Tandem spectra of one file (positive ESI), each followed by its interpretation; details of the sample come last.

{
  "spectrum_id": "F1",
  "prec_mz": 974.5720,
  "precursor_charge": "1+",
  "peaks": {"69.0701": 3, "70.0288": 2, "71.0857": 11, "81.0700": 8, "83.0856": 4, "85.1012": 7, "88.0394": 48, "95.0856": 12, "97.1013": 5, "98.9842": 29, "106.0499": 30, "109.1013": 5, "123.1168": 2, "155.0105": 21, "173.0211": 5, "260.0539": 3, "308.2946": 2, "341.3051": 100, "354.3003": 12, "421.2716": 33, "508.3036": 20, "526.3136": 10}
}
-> Low-mass fragments fit 109.1013 C8H13+, 106.0499 C3H8NO3+, 95.0856 C7H11+, 88.0394 C3H6NO2+, 85.1012 C6H13+, 81.0700 C6H9+, 71.0857 C5H11+. Observed at 3.5 min.

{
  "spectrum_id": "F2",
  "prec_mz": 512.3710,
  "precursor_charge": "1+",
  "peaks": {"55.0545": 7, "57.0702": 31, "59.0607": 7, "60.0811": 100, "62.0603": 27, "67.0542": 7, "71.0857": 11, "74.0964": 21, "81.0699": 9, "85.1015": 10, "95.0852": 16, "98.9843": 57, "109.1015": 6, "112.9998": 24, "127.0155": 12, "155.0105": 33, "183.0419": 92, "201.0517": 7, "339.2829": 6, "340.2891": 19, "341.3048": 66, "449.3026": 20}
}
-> Best ion formula, uncertain: C25H55NO7P+. (p = 0.66). Observed at 4.6 min.

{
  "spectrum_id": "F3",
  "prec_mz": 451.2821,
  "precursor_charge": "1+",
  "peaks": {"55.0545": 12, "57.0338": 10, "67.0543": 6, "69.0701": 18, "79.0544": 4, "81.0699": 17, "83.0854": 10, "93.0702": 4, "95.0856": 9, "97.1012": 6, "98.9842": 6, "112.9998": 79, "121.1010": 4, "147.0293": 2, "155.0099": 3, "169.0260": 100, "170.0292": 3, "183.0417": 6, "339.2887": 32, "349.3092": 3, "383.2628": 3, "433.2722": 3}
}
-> Tentatively CCCCCCCCC=CCCCCCCCC(=O)OCC(O)COP(=O)(O)OC or a related isomer (C22H43O7P, [M+H]+). Likely class: Glycerophospholipids. (p = 0.52). Observed at 5.3 min.
Candidates for C22H43O7P [M+H]+, with the chance of each: CCCCCCCCC=CCCCCCCCC(=O)OCC(O)COP(=O)(O)OC (31%); CCCCCCCCC=CCCCCCCCC(=O)OC(CO)COP(=O)(O)OC (7%); other (62%)

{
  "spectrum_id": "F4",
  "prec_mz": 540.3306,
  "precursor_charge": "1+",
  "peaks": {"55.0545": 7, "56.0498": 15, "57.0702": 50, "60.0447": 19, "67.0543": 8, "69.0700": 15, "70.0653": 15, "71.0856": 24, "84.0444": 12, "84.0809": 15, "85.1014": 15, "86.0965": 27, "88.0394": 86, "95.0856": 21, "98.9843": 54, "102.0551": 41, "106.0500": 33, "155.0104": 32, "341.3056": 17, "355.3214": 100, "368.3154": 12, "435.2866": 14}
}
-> Tentatively the lipid LPS 19:0 (C25H50NO9P, [M+H]+). (p = 0.70). Observed at 5.9 min.

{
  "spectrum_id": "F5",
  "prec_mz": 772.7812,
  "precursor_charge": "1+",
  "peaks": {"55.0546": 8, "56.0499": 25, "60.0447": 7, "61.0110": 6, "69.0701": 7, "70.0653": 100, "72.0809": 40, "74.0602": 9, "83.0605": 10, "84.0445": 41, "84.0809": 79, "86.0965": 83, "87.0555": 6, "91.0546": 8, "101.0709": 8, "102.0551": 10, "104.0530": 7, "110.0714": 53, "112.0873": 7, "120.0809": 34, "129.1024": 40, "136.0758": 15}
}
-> Low-mass fragments fit 129.1024 C6H13N2O+, 120.0809 C8H10N+, 110.0714 C5H8N3+, 86.0965 C5H12N+, 84.0809 C5H10N+, 84.0445 C4H6NO+, 72.0809 C4H10N+, 70.0653 C4H8N+. Commonly read as 120.0809 (phenylalanine immonium), 110.0714 (histidine immonium), 86.0965 (leucine or isoleucine immonium), though other structures fit. Observed at 6.0 min.

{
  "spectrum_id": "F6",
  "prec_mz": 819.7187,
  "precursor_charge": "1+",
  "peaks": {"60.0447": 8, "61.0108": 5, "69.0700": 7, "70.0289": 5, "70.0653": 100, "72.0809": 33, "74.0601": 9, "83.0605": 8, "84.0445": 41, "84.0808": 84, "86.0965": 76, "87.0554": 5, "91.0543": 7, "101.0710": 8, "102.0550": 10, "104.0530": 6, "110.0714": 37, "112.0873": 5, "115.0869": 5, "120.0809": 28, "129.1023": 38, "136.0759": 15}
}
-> Low-mass fragments fit 129.1023 C6H13N2O+, 120.0809 C8H10N+, 110.0714 C5H8N3+, 86.0965 C5H12N+, 84.0808 C5H10N+, 84.0445 C4H6NO+, 72.0809 C4H10N+, 70.0653 C4H8N+. Commonly read as 120.0809 (phenylalanine immonium), 110.0714 (histidine immonium), 86.0965 (leucine or isoleucine immonium), though other structures fit. Observed at 6.0 min.

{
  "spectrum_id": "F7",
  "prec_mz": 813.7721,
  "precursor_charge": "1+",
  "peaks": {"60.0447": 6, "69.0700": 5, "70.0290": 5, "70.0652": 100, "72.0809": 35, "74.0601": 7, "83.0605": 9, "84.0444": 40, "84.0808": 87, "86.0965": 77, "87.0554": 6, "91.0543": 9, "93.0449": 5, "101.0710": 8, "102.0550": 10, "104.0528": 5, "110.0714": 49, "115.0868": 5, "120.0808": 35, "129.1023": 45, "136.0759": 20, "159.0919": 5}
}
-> Low-mass fragments fit 129.1023 C6H13N2O+, 120.0808 C8H10N+, 110.0714 C5H8N3+, 86.0965 C5H12N+, 84.0808 C5H10N+, 84.0444 C4H6NO+, 72.0809 C4H10N+, 70.0652 C4H8N+. Commonly read as 120.0808 (phenylalanine immonium), 110.0714 (histidine immonium), 86.0965 (leucine or isoleucine immonium), though other structures fit. Observed at 6.1 min.

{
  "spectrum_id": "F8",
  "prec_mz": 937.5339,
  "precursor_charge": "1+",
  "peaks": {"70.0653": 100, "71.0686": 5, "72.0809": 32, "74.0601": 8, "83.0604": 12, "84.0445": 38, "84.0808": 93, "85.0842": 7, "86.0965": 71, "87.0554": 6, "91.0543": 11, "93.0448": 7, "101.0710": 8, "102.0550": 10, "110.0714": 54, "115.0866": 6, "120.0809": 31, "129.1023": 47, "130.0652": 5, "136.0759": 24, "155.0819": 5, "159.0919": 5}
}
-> Low-mass fragments fit 129.1023 C6H13N2O+, 120.0809 C8H10N+, 110.0714 C5H8N3+, 86.0965 C5H12N+, 84.0808 C5H10N+, 84.0445 C4H6NO+, 72.0809 C4H10N+, 70.0653 C4H8N+. Commonly read as 120.0809 (phenylalanine immonium), 110.0714 (histidine immonium), 86.0965 (leucine or isoleucine immonium), though other structures fit. Observed at 6.1 min.

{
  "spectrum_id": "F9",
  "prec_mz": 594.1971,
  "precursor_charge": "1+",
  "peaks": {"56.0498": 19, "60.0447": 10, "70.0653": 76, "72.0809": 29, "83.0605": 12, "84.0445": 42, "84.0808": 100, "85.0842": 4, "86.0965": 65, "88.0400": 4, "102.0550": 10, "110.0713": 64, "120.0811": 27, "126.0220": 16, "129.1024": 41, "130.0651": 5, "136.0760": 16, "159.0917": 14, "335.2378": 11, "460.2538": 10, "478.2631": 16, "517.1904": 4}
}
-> Low-mass fragments fit 129.1024 C6H13N2O+, 120.0811 C8H10N+, 110.0713 C5H8N3+, 86.0965 C5H12N+, 84.0808 C5H10N+, 84.0445 C4H6NO+, 72.0809 C4H10N+, 70.0653 C4H8N+. Commonly read as 120.0811 (phenylalanine immonium), 110.0713 (histidine immonium), 86.0965 (leucine or isoleucine immonium), though other structures fit. Observed at 6.1 min.

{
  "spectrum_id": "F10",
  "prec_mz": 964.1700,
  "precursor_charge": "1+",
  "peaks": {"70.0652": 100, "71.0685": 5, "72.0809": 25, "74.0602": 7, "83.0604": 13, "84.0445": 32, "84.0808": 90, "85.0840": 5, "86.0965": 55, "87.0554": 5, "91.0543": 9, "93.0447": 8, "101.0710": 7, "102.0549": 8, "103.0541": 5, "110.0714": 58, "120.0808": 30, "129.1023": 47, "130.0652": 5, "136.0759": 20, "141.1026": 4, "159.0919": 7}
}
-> Low-mass fragments fit 129.1023 C6H13N2O+, 120.0808 C8H10N+, 110.0714 C5H8N3+, 86.0965 C5H12N+, 84.0808 C5H10N+, 84.0445 C4H6NO+, 72.0809 C4H10N+, 70.0652 C4H8N+. Commonly read as 120.0808 (phenylalanine immonium), 110.0714 (histidine immonium), 86.0965 (leucine or isoleucine immonium), though other structures fit. Observed at 6.1 min.

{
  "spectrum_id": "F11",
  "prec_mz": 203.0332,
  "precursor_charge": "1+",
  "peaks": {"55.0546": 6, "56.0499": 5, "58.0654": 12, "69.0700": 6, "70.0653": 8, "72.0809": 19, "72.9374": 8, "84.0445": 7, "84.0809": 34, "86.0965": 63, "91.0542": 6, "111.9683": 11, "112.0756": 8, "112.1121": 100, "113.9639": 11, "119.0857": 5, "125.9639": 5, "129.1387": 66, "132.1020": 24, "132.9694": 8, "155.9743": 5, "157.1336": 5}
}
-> Low-mass fragments fit 91.0542 C7H7+, 84.0445 C4H6NO+, 70.0653 C4H8N+, 58.0654 C3H8N+. Observed at 6.2 min.

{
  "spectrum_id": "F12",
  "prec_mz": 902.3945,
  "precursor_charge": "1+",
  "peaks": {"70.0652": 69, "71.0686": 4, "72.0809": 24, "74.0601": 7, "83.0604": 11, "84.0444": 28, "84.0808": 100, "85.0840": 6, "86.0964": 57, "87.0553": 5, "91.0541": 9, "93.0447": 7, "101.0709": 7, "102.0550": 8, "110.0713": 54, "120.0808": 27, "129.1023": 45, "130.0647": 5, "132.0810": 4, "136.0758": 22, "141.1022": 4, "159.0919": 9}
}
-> Low-mass fragments fit 129.1023 C6H13N2O+, 120.0808 C8H10N+, 110.0713 C5H8N3+, 86.0964 C5H12N+, 84.0808 C5H10N+, 84.0444 C4H6NO+, 72.0809 C4H10N+, 70.0652 C4H8N+. Commonly read as 120.0808 (phenylalanine immonium), 110.0713 (histidine immonium), 86.0964 (leucine or isoleucine immonium), though other structures fit. Observed at 6.2 min.

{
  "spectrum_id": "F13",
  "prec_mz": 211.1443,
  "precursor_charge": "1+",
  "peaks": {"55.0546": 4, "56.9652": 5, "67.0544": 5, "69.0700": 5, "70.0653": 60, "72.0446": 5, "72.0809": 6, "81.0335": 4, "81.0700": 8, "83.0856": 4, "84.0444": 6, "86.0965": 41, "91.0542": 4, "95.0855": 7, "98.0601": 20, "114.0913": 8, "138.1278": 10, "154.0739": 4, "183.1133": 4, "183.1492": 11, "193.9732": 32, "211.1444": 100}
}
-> Losses from the precursor: CO to 183.1492. [M+H]+ of C11H18N2O2; probably Cyclo(proline-leucine), CC(C)CC1NC(=O)C2CCCN2C1=O or a near isomer. Likely class: Carboxylic acids and derivatives. (p = 0.87). Observed at 7.5 min.
Candidates for C11H18N2O2 [M+H]+, with the chance of each: Cyclo(proline-leucine), CC(C)CC1NC(=O)C2CCCN2C1=O (41%); other (59%)

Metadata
Organism: Mus musculus
Instrument: Q Exactive
Sample: setting: jejunum; material: small intestine tissue; distance from anus: 35 cm; method: C8 reverse phase, positive mode, Q Exactive ddMS2; time: 89 days post infection; treatment: uninfected control; health: healthy
Data set: Mice GIMap Small-Intestine Positive
